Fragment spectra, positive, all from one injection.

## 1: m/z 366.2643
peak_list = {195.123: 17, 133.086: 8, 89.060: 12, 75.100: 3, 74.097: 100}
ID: Best ion formula, uncertain: C21H36NO4+. It comes off at 5.4 min.

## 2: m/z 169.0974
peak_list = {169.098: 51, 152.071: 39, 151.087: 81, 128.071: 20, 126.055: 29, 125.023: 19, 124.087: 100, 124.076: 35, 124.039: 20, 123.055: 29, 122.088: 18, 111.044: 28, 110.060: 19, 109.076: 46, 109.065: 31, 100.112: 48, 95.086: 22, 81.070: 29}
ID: Neutral losses: NH3 to 152.071, H2O to 151.087, CH3NO to 124.076, C2H4O2 to 109.076. Ion C8H13N2O2+, likely [M+H]+ of C8H12N2O2; structure open. It comes off at 0.4 min.

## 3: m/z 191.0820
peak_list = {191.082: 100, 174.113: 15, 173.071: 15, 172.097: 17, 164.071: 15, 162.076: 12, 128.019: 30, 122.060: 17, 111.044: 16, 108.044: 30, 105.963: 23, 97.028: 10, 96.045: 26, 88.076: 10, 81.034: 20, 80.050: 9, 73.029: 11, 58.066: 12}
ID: Neutral losses: H2O to 173.071, HCN to 164.071. Composition C10H11N2O2+; not identified further. This scan alone may not settle the call. It comes off at 8.6 min.

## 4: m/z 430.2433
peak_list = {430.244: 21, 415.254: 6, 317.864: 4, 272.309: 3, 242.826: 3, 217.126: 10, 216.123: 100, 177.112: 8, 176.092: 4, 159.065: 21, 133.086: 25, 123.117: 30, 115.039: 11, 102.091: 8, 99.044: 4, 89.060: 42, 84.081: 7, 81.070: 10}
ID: Ion C21H36NO8+, likely [M+H]+ of C21H35NO8; structure open. It comes off at 1.3 min.
Ranked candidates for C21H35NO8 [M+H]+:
- COC(=O)CCC(=O)OCCN1C(C)(C)CC(OC(=O)CCC(=O)OC)CC1(C)C: 50%
- something else: 50%

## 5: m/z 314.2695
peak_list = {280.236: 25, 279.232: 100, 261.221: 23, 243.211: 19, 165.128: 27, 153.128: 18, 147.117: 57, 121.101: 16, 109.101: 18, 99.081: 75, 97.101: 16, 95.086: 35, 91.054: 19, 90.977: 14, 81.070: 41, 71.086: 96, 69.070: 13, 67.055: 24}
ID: Neutral losses: H2O + NH3 to 279.232. Ion C18H36NO3+, likely [M+NH4]+ of C18H32O3; structure open. Class: Fatty Acyls. It comes off at 5.6 min.

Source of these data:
Species: Homo sapiens
Acquired on: Q Exactive
Material: human milk
